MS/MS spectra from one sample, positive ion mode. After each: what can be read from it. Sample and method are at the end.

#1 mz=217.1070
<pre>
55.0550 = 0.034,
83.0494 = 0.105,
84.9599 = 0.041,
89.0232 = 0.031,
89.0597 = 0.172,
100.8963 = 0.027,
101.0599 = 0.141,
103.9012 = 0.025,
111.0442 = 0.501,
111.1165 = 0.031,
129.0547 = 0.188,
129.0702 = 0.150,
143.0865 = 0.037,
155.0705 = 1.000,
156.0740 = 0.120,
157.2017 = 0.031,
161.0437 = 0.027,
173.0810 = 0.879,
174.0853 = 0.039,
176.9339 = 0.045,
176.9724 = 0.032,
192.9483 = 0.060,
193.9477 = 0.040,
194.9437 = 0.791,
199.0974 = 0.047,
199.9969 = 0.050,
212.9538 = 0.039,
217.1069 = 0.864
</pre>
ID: [M+H]+ of C10H16O5; a weak lead is Lactone G (AA-DEG), O=C1CCCCC(=O)OCCOCCO1 or something close to it. Eluted at 540 s.
Ranked candidates for C10H16O5 [M+H]+: 45% Lactone G (AA-DEG), O=C1CCCCC(=O)OCCOCCO1; 55% not listed
Annotated peaks: 83.0494 C5H7O+; 89.0597 C4H9O2+; 101.0599 C5H9O2+; 111.0442 C6H7O2+; 129.0547 C6H9O3+ loss of C4H8O2; 155.0705 C8H11O3+ loss of C2H6O2; 173.0810 C8H13O4+ loss of C2H4O; 199.0974 C10H15O4+ loss of H2O; 217.1069 C10H17O5+ precursor

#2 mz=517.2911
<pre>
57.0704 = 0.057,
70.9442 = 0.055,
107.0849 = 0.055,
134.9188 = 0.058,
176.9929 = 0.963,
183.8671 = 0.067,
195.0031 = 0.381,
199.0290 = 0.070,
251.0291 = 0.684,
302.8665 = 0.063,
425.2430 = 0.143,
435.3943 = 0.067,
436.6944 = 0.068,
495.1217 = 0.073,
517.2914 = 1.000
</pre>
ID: Likely formula C24H47O8P ([M+Na]+, ion C24H47NaO8P+). Class: Glycerophospholipids. Eluted at 352 s.
Annotated peaks: 57.0704 C4H9+; 107.0849 C8H11+; 176.9929 C3H7NaO5P+; 195.0031 C3H9NaO6P+; 251.0291 C6H13NaO7P+; 517.2914 C24H47NaO8P+ precursor

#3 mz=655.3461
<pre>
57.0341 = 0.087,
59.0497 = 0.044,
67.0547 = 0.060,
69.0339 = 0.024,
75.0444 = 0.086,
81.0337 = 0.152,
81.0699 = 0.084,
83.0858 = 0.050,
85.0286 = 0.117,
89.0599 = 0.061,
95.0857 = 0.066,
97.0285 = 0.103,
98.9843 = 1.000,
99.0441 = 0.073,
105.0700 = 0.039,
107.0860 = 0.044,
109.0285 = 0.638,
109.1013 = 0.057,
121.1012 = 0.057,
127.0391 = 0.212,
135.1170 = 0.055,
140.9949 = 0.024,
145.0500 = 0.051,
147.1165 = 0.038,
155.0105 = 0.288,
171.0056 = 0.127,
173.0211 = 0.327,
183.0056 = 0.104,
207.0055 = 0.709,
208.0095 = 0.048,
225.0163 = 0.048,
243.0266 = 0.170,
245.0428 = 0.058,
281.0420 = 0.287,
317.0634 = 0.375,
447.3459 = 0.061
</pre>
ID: Tentatively the lipid PI 21:1 (C30H55O13P, [M+H]+). Eluted at 314 s.
Annotated peaks: 57.0341 C3H5O+; 59.0497 C3H7O+; 67.0547 C5H7+; 75.0444 C3H7O2+; 81.0337 C5H5O+; 81.0699 C6H9+; 83.0858 C6H11+; 85.0286 C4H5O2+; 89.0599 C4H9O2+; 95.0857 C7H11+; 97.0285 C5H5O2+; 98.9843 H4O4P+; 99.0441 C5H7O2+; 107.0860 C8H11+; 109.0285 C6H5O2+; 109.1013 C8H13+; 121.1012 C9H13+; 127.0391 C6H7O3+; 135.1170 C10H15+; 145.0500 C6H9O4+; 155.0105 C3H8O5P+; 171.0056 C3H8O6P+; 173.0211 C3H10O6P+; 183.0056 C4H8O6P+; 207.0055 C6H8O6P+; 225.0163 C6H10O7P+; 243.0266 C6H12O8P+; 245.0428 C6H14O8P+; 281.0420 C9H14O8P+; 317.0634 C9H18O10P+; 447.3459 C28H47O4+

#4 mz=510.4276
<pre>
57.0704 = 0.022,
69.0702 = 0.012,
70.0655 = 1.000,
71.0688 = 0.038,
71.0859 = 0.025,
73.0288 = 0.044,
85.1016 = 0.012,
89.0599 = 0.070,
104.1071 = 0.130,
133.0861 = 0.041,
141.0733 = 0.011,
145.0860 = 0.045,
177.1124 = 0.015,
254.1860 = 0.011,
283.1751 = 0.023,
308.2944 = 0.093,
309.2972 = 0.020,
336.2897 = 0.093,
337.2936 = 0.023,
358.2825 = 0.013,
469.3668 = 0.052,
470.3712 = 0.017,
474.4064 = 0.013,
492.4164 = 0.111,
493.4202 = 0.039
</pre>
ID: Likely formula C29H55N3O4 ([M+H]+, ion C29H56N3O4+). Eluted at 340 s.
Annotated peaks: 70.0655 C4H8N+; 73.0288 C3H5O2+; 104.1071 C5H14NO+; 145.0860 C7H13O3+; 308.2944 C20H38NO+; 336.2897 C21H38NO2+; 492.4164 C29H54N3O3+ loss of H2O

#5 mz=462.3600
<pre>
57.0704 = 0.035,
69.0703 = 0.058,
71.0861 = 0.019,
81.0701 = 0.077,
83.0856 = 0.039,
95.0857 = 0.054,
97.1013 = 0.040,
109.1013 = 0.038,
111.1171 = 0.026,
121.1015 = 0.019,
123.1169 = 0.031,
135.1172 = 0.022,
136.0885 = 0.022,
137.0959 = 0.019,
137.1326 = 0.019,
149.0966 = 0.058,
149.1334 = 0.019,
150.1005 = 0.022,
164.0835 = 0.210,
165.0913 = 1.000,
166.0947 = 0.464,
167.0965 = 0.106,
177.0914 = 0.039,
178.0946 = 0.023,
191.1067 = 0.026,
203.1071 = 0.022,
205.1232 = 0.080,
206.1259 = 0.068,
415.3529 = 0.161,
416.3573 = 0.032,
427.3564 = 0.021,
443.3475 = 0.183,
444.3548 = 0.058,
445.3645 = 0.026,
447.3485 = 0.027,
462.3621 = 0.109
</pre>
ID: Small ions: 95.0857 C7H11+, 81.0701 C6H9+, 69.0703 C5H9+. Eluted at 347 s.

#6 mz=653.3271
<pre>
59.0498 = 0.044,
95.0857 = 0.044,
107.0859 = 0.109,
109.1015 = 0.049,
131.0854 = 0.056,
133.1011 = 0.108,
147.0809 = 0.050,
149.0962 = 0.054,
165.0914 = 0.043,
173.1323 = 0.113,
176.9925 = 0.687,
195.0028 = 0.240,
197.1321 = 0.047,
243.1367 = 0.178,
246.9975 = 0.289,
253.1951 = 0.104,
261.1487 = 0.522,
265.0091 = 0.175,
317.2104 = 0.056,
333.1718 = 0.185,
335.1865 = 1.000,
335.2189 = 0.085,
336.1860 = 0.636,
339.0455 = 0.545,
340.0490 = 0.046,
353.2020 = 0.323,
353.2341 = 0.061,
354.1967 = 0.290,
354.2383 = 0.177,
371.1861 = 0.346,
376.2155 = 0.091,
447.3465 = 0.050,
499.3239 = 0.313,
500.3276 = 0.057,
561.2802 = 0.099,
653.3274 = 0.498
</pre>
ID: Small ions: 173.1323 C13H17+, 133.1011 C10H13+, 131.0854 C10H11+, 107.0859 C8H11+. Eluted at 324 s.

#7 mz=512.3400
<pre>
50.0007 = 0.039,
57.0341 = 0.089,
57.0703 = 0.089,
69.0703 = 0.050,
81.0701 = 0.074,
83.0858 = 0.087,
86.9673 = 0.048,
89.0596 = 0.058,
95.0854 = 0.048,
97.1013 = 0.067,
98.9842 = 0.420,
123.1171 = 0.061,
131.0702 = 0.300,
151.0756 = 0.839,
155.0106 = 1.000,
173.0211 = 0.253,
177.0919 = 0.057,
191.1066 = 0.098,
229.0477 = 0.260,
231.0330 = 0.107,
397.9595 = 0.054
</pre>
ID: Small ions: 123.1171 C9H15+, 97.1013 C7H13+, 89.0596 C4H9O2+, 83.0858 C6H11+, 81.0701 C6H9+, 57.0703 C4H9+, 57.0341 C3H5O+. Eluted at 367 s.

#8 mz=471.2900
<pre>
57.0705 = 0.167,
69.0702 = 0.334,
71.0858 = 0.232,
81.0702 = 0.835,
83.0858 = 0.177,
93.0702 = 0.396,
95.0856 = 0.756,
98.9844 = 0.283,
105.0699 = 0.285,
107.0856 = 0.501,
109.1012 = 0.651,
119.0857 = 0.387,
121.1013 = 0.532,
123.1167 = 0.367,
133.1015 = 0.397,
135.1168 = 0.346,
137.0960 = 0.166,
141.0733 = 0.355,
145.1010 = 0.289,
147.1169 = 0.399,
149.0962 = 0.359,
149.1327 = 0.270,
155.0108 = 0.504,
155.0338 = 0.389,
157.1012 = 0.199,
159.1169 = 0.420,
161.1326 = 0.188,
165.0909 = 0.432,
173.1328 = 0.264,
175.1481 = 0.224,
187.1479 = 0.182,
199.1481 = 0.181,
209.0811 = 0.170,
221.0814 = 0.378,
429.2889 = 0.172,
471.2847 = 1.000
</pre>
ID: Small ions: 173.1328 C13H17+, 161.1326 C12H17+, 159.1169 C12H15+, 157.1012 C12H13+, 149.1327 C11H17+, 147.1169 C11H15+, 145.1010 C11H13+, 135.1168 C10H15+, 133.1015 C10H13+, 123.1167 C9H15+, 121.1013 C9H13+, 119.0857 C9H11+, 109.1012 C8H13+, 107.0856 C8H11+, 105.0699 C8H9+, 95.0856 C7H11+, 93.0702 C7H9+, 83.0858 C6H11+, 81.0702 C6H9+, 71.0858 C5H11+, 69.0702 C5H9+, 57.0705 C4H9+. Eluted at 315 s.

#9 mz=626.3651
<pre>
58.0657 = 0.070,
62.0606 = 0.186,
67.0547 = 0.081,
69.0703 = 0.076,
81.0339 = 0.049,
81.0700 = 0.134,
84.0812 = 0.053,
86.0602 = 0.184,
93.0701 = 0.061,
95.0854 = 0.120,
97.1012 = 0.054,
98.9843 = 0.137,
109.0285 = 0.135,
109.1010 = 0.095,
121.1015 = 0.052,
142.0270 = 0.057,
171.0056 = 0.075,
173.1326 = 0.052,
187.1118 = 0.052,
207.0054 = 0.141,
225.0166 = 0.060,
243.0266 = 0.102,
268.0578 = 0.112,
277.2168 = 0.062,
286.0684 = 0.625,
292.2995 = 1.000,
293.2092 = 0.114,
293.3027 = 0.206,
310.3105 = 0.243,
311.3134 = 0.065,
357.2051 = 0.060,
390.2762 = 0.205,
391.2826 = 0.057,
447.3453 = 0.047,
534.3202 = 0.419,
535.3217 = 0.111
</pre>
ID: Tentative composition C29H57NO11P+. Eluted at 312 s.
Annotated peaks: 58.0657 C3H8N+; 62.0606 C2H8NO+; 67.0547 C5H7+; 69.0703 C5H9+; 81.0339 C5H5O+; 81.0700 C6H9+; 84.0812 C5H10N+; 86.0602 C4H8NO+; 93.0701 C7H9+; 95.0854 C7H11+; 97.1012 C7H13+; 98.9843 H4O4P+; 109.0285 C6H5O2+; 109.1010 C8H13+; 121.1015 C9H13+; 142.0270 C2H9NO4P+; 171.0056 C3H8O6P+; 173.1326 C13H17+; 187.1118 C13H15O+; 207.0054 C6H8O6P+; 225.0166 C6H10O7P+; 243.0266 C6H12O8P+; 268.0578 C8H15NO7P+; 277.2168 C18H29O2+; 286.0684 C8H17NO8P+; 292.2995 C20H38N+; 310.3105 C20H40NO+; 357.2051 C15H34O7P+; 390.2762 C20H41NO4P+; 447.3453 C28H47O4+; 534.3202 C26H49NO8P+ loss of C3H8O3

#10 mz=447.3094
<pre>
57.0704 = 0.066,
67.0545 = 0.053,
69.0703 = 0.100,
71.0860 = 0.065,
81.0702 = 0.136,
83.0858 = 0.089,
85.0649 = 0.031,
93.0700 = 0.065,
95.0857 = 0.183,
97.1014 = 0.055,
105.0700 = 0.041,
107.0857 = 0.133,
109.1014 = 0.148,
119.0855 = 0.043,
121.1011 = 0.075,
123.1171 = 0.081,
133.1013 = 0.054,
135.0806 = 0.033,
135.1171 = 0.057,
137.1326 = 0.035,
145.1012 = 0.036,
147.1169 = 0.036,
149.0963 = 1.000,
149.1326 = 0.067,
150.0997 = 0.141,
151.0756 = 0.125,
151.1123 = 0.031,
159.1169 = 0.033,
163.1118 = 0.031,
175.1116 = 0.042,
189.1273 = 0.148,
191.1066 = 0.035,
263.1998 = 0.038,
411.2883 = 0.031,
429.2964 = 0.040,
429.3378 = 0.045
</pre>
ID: Ranked ion formulas (unconfirmed): C27H43O5+, score 0.87. If C27H43O5+: fragment formulas: 189.1273 C13H17O+, 175.1116 C12H15O+, 151.0756 C9H11O2+, 149.1326 C11H17+, 149.0963 C10H13O+, 135.1171 C10H15+, 133.1013 C10H13+, 123.1171 C9H15+, 121.1011 C9H13+, 119.0855 C9H11+, 109.1014 C8H13+, 107.0857 C8H11+, 105.0700 C8H9+, 97.1014 C7H13+, 95.0857 C7H11+, 93.0700 C7H9+, 83.0858 C6H11+, 81.0702 C6H9+, 71.0860 C5H11+, 69.0703 C5H9+, 67.0545 C5H7+, 57.0704 C4H9+. Eluted at 319 s.

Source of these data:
Organism: Rattus norvegicus
Acquired on: Q Exactive
Material: feces
Data set: ONR RatStudy
Tags: Sleep Deprivation
